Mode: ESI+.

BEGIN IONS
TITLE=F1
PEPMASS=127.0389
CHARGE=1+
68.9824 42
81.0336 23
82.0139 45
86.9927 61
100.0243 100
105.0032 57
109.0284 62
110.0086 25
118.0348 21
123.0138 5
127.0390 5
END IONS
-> Ion formula probably C6H7O3+. Some main peaks are unassigned, so the spectrum may be mixed. It comes off at 0.2 min.

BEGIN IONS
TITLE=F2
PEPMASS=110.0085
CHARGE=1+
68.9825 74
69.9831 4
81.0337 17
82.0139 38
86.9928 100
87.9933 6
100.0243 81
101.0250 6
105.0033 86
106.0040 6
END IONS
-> Reads as magnesium adduct ion (MgC3H4NO2+). Confidence 0.96. It comes off at 0.2 min.

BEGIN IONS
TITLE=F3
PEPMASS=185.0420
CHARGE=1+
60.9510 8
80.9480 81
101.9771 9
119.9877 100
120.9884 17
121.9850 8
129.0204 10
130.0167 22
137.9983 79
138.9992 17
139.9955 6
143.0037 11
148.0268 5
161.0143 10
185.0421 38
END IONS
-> Ion formula probably C6H10NaO5+. This scan alone may not settle the call. Some main peaks are unassigned, so the spectrum may be mixed. It comes off at 0.3 min.

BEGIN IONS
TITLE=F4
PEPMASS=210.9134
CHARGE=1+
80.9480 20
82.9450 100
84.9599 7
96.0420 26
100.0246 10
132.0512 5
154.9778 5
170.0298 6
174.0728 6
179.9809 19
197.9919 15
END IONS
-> Likely inorganic or metal-containing ion. This scan alone may not settle the call. Confidence 0.78. It comes off at 0.3 min.

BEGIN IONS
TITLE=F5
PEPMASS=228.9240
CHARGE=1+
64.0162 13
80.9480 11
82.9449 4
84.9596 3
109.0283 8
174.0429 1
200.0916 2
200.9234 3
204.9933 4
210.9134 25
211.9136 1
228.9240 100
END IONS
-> Likely inorganic or metal-containing ion. Confidence 0.80. It comes off at 0.4 min.

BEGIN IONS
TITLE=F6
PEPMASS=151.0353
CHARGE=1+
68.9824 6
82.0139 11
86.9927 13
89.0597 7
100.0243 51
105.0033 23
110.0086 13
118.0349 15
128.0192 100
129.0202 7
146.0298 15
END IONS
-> Reads as magnesium adduct ion (MgC5H7N2O2+). Confidence 0.79. It comes off at 0.4 min.

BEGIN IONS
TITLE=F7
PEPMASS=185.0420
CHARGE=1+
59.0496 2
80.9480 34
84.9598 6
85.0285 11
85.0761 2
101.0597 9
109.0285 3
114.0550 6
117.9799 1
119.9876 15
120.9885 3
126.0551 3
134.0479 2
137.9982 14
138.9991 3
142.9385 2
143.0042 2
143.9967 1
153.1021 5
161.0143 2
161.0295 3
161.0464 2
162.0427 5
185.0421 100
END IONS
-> Ion formula probably C6H10NaO5+. It comes off at 0.5 min.

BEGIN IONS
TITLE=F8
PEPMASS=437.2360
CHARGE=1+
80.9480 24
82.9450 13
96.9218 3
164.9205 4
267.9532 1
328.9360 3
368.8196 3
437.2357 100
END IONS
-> Ion formula probably C18H38NaO10+. Another ion of the same compound would help confirm this. It comes off at 0.5 min.

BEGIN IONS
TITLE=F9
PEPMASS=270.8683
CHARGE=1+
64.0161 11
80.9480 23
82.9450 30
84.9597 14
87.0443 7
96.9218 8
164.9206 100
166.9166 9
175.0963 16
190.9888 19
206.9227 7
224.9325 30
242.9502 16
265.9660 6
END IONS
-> Likely inorganic or metal-containing ion. Confidence 0.80. It comes off at 0.6 min.

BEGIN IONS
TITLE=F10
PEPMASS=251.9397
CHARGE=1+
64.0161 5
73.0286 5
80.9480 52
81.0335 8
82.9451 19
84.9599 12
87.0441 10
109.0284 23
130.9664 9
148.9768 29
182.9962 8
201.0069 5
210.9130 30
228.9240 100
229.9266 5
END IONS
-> Likely inorganic or metal-containing ion. Confidence 0.80. It comes off at 0.6 min.

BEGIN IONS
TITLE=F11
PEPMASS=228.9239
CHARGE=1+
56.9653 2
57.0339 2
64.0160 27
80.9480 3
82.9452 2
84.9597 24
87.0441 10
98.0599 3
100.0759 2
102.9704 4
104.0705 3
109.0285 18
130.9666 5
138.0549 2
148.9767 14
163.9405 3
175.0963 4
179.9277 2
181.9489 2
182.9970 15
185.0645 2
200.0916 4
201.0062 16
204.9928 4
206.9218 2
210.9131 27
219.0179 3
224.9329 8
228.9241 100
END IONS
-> Mass differences fit H2O to 210.9131. Formula: undetermined. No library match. It comes off at 0.6 min.

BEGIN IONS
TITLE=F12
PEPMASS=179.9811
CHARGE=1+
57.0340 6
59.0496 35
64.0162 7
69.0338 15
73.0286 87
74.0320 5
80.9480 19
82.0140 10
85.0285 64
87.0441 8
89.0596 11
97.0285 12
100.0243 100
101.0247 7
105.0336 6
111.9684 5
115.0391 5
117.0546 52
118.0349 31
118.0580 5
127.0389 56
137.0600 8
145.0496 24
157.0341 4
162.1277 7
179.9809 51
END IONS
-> Mass differences fit SO3 to 100.0243. Formula: undetermined. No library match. It comes off at 0.6 min.

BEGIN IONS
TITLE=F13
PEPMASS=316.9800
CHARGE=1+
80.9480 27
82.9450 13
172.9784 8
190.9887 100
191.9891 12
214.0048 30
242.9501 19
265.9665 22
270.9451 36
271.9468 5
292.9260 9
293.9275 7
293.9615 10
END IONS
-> Likely inorganic or metal-containing ion. Confidence 0.80. It comes off at 0.6 min.

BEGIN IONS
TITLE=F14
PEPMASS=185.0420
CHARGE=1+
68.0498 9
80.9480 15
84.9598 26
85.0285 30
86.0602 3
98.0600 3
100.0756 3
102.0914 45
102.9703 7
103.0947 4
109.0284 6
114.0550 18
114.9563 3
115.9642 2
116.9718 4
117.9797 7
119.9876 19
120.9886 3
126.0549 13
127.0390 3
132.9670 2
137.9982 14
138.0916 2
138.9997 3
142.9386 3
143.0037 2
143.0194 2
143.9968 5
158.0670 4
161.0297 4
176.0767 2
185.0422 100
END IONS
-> Ion formula probably C6H10NaO5+. This scan alone may not settle the call. Some main peaks are unassigned, so the spectrum may be mixed. It comes off at 0.6 min.

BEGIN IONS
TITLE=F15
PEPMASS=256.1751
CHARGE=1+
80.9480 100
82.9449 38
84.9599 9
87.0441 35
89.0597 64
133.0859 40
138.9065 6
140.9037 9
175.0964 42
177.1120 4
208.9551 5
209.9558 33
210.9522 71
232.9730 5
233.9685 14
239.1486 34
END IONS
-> Ion formula C10H26NO6+; adduct and structure open. Some main peaks are unassigned, so the spectrum may be mixed. It comes off at 0.7 min.

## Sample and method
Source given for the study: environmental samples
Mass spectrometer: Q Exactive
Preparation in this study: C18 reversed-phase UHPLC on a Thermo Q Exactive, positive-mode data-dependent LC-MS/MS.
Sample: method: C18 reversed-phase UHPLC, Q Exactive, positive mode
Data set: EMP 500 Metabolomics
